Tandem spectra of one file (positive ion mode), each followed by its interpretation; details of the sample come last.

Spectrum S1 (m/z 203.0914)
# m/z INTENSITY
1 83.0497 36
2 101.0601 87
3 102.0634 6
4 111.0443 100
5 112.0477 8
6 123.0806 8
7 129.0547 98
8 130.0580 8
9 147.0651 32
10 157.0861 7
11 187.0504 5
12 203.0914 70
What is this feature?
Likely formula C9H14O5 ([M+H]+, ion C9H15O5+). Estimated probability 0.72. Retention 1.7 min.
Ranked candidates: 6-(2,3-dihydroxypropoxy)-6-oxohexanoic acid, O=C(O)CCCCC(=O)OCC(O)CO as [M+H-H2O]+: 0.09 | 6-(oxiran-2-ylmethoxy)-6-oxohexanoic acid, O=C(O)CCCCC(=O)OCC1CO1 as [M+H]+: 0.03 | O=C1CCCCC(=O)OCC(O)CO1 as [M+H]+ (in silico): 0.03 | something else: 0.85
Annotated peaks: 203.0914 C9H15O5+ (precursor) | 157.0861 C8H13O3+ | 147.0651 C6H11O4+ | 129.0547 C6H9O3+ | 123.0806 C8H11O+ | 111.0443 C6H7O2+ | 101.0601 C5H9O2+ | 83.0497 C5H7O+

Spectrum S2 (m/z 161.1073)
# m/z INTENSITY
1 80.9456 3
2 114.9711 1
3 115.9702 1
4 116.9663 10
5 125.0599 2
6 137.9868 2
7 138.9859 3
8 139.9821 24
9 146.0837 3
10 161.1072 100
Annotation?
Ion formula probably C10H13N2+. This spectrum alone may not be enough to confirm it. Retention 1.8 min.

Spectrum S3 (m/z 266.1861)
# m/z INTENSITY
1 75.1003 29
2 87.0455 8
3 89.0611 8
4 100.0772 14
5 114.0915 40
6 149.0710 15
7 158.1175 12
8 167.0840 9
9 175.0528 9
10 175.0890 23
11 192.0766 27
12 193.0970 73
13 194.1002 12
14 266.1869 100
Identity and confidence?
Composition C14H24N3O2+; not identified further. This scan alone may not settle the call. Estimated probability 0.96. Retention 1.9 min.
Annotated peaks: 266.1869 C14H24N3O2+ (precursor) | 193.0970 C10H13N2O2+ | 158.1175 C8H16NO2+ | 149.0710 C8H9N2O+ | 114.0915 C6H12NO+ | 100.0772 C5H10NO+ | 87.0455 C4H7O2+

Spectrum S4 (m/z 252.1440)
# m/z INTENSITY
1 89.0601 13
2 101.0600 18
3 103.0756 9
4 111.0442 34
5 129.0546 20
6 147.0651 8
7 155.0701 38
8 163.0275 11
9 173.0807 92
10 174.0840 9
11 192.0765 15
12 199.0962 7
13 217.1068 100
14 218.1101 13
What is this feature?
Tentatively 6-[2-(2-hydroxyethoxy)ethoxy]-6-oxohexanoic acid, O=C(O)CCCCC(=O)OCCOCCO or a related isomer (C10H18O6, [M+NH4]+). Estimated probability 0.52. Retention 1.9 min.
Ranked candidates for C10H18O6 [M+NH4]+: 6-[2-(2-hydroxyethoxy)ethoxy]-6-oxohexanoic acid, O=C(O)CCCCC(=O)OCCOCCO: 0.41 | bis(2-hydroxyethyl) hexanedioate, O=C(CCCCC(=O)OCCO)OCCO: 0.22 | bis(2-hydroxyethyl) 3-methylpentanedioate, CC(CC(=O)OCCO)CC(=O)OCCO: 0.04 | something else: 0.33
Annotated peaks: 217.1068 C10H17O5+ | 199.0962 C10H15O4+ | 173.0807 C8H13O4+ | 147.0651 C6H11O4+ | 129.0546 C6H9O3+ | 111.0442 C6H7O2+ | 103.0756 C5H11O2+ | 101.0600 C5H9O2+ | 89.0601 C4H9O2+

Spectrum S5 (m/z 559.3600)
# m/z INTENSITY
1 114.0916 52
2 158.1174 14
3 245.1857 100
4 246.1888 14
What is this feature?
Tentative formulas, best first: C28H51N2O9+, score 0.13. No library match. Retention 1.7 min.

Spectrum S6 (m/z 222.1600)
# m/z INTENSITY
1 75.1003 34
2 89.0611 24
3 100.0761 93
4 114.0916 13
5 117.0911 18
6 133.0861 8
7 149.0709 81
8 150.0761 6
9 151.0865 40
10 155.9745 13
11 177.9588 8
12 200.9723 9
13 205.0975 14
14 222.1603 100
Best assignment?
Likely formula C12H19N3O ([M+H]+, ion C12H20N3O+). Likely class: Benzene and substituted derivatives. Estimated probability 0.84. Retention 1.9 min.
Ranked candidates for C12H19N3O [M+H]+: 3-(5-amino-2-methylphenyl)-1,1-diethylurea, CCN(CC)C(=O)Nc1cc(N)ccc1C: 0.05 | 3-(3-amino-4-methylphenyl)-1,1-diethylurea, CCN(CC)C(=O)Nc1ccc(C)c(N)c1: 0.05 | 3-(3-amino-2-methylphenyl)-1,1-diethylurea, CCN(CC)C(=O)Nc1cccc(N)c1C: 0.04 | something else: 0.86
Annotated peaks: 222.1603 C12H20N3O+ (precursor) | 151.0865 C8H11N2O+ | 149.0709 C8H9N2O+ | 114.0916 C6H12NO+ | 100.0761 C5H10NO+

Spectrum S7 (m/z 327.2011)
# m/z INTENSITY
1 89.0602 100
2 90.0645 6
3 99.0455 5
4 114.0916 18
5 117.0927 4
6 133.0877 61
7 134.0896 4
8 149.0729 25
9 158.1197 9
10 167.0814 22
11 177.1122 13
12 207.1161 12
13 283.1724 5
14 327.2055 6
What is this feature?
[M+H]+ of C14H30O8; best candidate, uncertain: heptaethylene glycol, OCCOCCOCCOCCOCCOCCOCCO. This scan alone may not settle the call. Estimated probability 0.57. Retention 1.9 min.
Ranked candidates for C14H30O8 [M+H]+: heptaethylene glycol, OCCOCCOCCOCCOCCOCCOCCO: 0.57 | something else: 0.43
Annotated peaks: 327.2055 C14H31O8+ (precursor) | 177.1122 C8H17O4+ | 133.0877 C6H13O3+ | 117.0927 C6H13O2+ | 99.0455 C5H7O2+ | 89.0602 C4H9O2+

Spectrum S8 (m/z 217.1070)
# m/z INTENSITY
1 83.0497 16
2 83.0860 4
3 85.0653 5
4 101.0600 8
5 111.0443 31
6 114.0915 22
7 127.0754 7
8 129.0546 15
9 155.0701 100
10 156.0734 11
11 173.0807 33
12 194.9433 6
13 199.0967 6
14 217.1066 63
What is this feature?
Ion formula probably C10H17O5+. Estimated probability 0.78. Retention 1.8 min.
Annotated peaks: 217.1066 C10H17O5+ (precursor) | 199.0967 C10H15O4+ | 173.0807 C8H13O4+ | 129.0546 C6H9O3+ | 127.0754 C7H11O2+ | 111.0443 C6H7O2+ | 101.0600 C5H9O2+ | 85.0653 C5H9O+ | 83.0860 C6H11+ | 83.0497 C5H7O+

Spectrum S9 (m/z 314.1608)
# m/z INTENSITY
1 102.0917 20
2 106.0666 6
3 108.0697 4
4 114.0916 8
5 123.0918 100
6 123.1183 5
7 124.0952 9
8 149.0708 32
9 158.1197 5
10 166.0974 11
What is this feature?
Ion formula probably C16H20N5O2+. This scan alone may not settle the call. Estimated probability 0.69. Retention 1.8 min.
Annotated peaks: 166.0974 C8H12N3O+ | 158.1197 C8H16NO2+ | 149.0708 C8H9N2O+ | 123.1183 C9H15+ | 123.0918 C7H11N2+ | 114.0916 C6H12NO+ | 106.0666 C7H8N+ | 102.0917 C5H12NO+

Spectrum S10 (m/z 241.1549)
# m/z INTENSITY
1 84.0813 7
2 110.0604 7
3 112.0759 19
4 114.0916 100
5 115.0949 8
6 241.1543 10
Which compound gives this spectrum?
Likely formula C12H20N2O3 ([M+H]+, ion C12H21N2O3+). Estimated probability 0.86. Retention 1.8 min.
Annotated peaks: 241.1543 C12H21N2O3+ (precursor) | 114.0916 C6H12NO+ | 112.0759 C6H10NO+ | 110.0604 C6H8NO+ | 84.0813 C5H10N+

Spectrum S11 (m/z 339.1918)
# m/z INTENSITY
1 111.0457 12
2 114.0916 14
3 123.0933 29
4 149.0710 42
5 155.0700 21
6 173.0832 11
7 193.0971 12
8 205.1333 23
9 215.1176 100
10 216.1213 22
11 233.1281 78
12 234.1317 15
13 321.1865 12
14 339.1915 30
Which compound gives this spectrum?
Likely formula C17H26N2O5 ([M+H]+, ion C17H27N2O5+). Estimated probability 0.80. Retention 1.7 min.
Annotated peaks: 339.1915 C17H27N2O5+ (precursor) | 233.1281 C13H17N2O2+ | 205.1333 C12H17N2O+ | 193.0971 C10H13N2O2+ | 173.0832 C8H13O4+ | 149.0710 C8H9N2O+ | 123.0933 C7H11N2+ | 114.0916 C6H12NO+ | 111.0457 C6H7O2+

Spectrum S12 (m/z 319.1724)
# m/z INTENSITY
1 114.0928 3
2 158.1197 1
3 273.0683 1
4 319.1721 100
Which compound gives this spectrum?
Composition C13H28NaO7+; not identified further. Another ion of the same compound would help confirm this. Retention 2.0 min.

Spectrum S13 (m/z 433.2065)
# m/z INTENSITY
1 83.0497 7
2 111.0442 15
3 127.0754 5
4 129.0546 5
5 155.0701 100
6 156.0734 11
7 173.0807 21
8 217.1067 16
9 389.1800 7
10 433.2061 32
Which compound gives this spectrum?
[M+H]+ of C20H32O10; best candidate, uncertain: 1,4,7,14,17,20-hexaoxacyclohexacosane-8,13,21,26-tetrone, O=C1CCCCC(=O)OCCOCCOC(=O)CCCCC(=O)OCCOCCO1. Estimated probability 0.67. Retention 2.0 min.
Ranked candidates for C20H32O10 [M+H]+: 1,4,7,14,17,20-hexaoxacyclohexacosane-8,13,21,26-tetrone, O=C1CCCCC(=O)OCCOCCOC(=O)CCCCC(=O)OCCOCCO1: 0.67 | something else: 0.33
Annotated peaks: 433.2061 C20H33O10+ (precursor) | 389.1800 C18H29O9+ | 217.1067 C10H17O5+ | 173.0807 C8H13O4+ | 129.0546 C6H9O3+ | 127.0754 C7H11O2+ | 111.0442 C6H7O2+ | 83.0497 C5H7O+

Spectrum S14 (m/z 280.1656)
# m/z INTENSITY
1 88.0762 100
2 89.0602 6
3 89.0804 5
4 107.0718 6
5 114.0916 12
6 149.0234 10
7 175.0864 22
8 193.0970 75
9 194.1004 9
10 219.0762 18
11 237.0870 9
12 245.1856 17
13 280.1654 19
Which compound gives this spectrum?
Ion formula probably C14H22N3O3+. Estimated probability 0.52. Retention 1.7 min.
Annotated peaks: 280.1654 C14H22N3O3+ (precursor) | 193.0970 C10H13N2O2+ | 175.0864 C10H11N2O+ | 149.0234 C8H5O3+ | 114.0916 C6H12NO+ | 107.0718 C4H11O3+ | 88.0762 C4H10NO+

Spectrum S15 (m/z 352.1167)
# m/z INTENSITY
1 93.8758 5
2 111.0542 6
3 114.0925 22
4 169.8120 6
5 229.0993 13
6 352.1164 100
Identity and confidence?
Tentative formulas, best first: C12H22N3O7S+, score 0.08. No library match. Retention 1.7 min.

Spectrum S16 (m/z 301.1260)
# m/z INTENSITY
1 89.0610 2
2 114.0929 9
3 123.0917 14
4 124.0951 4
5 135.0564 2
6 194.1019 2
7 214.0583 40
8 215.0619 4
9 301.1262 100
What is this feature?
Tentatively O=C(CCCCC(=O)OCCOCCO)OCCO or a related isomer (C12H22O7, [M+Na]+). Another ion of the same compound would help confirm this. Estimated probability 0.51. Retention 2.0 min.
Annotated peaks: 301.1262 C12H22NaO7+ (precursor) | 89.0610 C4H9O2+

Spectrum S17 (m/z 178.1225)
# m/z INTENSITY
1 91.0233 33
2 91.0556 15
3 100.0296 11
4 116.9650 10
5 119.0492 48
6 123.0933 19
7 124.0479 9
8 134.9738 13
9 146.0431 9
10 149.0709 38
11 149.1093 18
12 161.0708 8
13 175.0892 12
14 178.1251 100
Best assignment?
Composition C11H16NO+; not identified further. This scan alone may not settle the call. Retention 2.0 min.

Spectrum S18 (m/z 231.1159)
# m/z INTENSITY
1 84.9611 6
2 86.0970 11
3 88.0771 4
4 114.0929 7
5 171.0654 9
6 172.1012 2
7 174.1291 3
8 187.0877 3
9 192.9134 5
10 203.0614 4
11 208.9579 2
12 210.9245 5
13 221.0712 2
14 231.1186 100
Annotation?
By mass alone: 88.0771 C4H10NO+, 86.0970 C5H12N+. No formula scored well. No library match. Retention 1.7 min.

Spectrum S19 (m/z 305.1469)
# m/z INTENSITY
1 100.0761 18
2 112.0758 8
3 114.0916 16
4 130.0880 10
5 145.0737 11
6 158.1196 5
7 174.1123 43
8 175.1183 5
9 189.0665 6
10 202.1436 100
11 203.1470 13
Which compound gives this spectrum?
Tentative formulas, best first: C16H21N2O4+, score 0.08. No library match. Retention 1.8 min.

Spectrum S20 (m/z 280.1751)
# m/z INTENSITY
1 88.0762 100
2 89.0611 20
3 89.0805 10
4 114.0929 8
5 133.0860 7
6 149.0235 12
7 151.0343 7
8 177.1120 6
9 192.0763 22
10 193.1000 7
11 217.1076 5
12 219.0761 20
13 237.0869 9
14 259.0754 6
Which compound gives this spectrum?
Ion formula probably C12H26NO6+. This scan alone may not settle the call. Estimated probability 0.73. Retention 2.0 min.
Annotated peaks: 217.1076 C10H17O5+ | 177.1120 C8H17O4+ | 133.0860 C6H13O3+ | 89.0611 C4H9O2+

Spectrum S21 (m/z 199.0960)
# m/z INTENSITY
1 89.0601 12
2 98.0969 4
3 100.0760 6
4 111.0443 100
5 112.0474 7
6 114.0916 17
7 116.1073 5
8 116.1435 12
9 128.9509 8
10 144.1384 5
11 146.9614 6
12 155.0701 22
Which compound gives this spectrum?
Composition C10H15O4+; not identified further. This scan alone may not settle the call. Estimated probability 0.97. Retention 1.9 min.
Annotated peaks: 111.0443 C6H7O2+ | 89.0601 C4H9O2+

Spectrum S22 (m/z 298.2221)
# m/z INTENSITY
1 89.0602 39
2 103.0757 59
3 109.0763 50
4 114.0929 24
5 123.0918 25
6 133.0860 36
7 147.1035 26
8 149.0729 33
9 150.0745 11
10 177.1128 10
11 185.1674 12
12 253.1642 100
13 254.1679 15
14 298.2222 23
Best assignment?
Ion formula probably C13H32NO6+. This scan alone may not settle the call. Estimated probability 0.75. Retention 1.7 min.
Annotated peaks: 298.2222 C13H32NO6+ (precursor) | 253.1642 C11H25O6+ | 147.1035 C7H15O3+ | 133.0860 C6H13O3+ | 103.0757 C5H11O2+ | 89.0602 C4H9O2+

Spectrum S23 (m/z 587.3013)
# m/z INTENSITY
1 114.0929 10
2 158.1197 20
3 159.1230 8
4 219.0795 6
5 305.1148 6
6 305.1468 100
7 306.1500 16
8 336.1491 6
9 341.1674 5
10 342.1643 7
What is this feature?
Likely formula C14H22N2O4 ([2M+Na]+, ion C28H44N4NaO8+). Another ion of the same compound would help confirm this. Estimated probability 0.86. Retention 1.8 min.
Annotated peaks: 158.1197 C8H16NO2+ | 114.0929 C6H12NO+

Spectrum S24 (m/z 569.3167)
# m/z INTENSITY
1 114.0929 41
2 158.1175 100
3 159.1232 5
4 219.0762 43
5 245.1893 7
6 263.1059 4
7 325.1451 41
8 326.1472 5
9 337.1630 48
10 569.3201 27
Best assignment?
Ion formula probably C27H45N4O9+. Estimated probability 0.50. Retention 1.7 min.
Annotated peaks: 569.3201 C27H45N4O9+ (precursor) | 219.0762 C11H11N2O3+ | 158.1175 C8H16NO2+ | 114.0929 C6H12NO+

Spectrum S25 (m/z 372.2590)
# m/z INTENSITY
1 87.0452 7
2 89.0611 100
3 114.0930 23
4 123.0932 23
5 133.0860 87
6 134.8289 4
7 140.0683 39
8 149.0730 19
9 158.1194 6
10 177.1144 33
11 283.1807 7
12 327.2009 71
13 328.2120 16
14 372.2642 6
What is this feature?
Composition C16H38NO8+; not identified further. This scan alone may not settle the call. Estimated probability 0.93. Retention 1.8 min.
Annotated peaks: 372.2642 C16H38NO8+ (precursor) | 327.2009 C14H31O8+ | 177.1144 C8H17O4+ | 158.1194 C8H16NO2+ | 133.0860 C6H13O3+ | 89.0611 C4H9O2+ | 87.0452 C4H7O2+

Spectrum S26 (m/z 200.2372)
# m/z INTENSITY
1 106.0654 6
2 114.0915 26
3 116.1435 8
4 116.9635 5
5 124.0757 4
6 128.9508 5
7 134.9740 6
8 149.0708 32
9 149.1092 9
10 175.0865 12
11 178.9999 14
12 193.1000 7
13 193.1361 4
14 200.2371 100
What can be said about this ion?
Ion formula probably C13H30N+. Retention 2.0 min.

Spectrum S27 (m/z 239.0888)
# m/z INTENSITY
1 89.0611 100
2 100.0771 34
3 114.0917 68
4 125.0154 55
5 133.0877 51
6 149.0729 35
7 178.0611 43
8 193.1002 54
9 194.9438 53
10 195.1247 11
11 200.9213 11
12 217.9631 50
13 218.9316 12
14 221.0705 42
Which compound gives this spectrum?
By mass alone: 89.0611 C4H9O2+. No formula scored well. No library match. Retention 1.7 min.

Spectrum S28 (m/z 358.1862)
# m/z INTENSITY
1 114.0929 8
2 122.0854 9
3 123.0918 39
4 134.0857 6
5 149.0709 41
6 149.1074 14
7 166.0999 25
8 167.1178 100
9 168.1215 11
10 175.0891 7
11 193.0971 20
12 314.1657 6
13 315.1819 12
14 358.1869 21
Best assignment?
Likely formula C18H23N5O3 ([M+H]+, ion C18H24N5O3+). Estimated probability 0.87. Retention 1.7 min.
Annotated peaks: 358.1869 C18H24N5O3+ (precursor) | 315.1819 C17H23N4O2+ | 193.0971 C10H13N2O2+ | 175.0891 C10H11N2O+ | 167.1178 C9H15N2O+ | 149.1074 C9H13N2+ | 149.0709 C8H9N2O+ | 123.0918 C7H11N2+ | 114.0929 C6H12NO+

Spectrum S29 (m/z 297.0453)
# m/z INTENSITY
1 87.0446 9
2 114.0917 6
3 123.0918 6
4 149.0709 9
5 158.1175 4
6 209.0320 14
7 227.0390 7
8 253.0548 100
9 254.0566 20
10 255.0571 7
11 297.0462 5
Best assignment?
Mass differences fit CO2 to 253.0548. By mass alone: 87.0446 C4H7O2+. No formula scored well. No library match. Retention 1.9 min.

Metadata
Organism: Homo sapiens
Instrument: Q Exactive
Preparation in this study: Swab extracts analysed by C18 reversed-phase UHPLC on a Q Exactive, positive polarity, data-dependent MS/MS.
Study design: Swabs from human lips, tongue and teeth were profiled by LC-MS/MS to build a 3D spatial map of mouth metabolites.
Method: C18 RP-UHPLC, Q Exactive, positive mode
Material: mouth swab
Project: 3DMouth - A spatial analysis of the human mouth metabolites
Tags: Human, Swab, Mouth, Teeth
MassIVE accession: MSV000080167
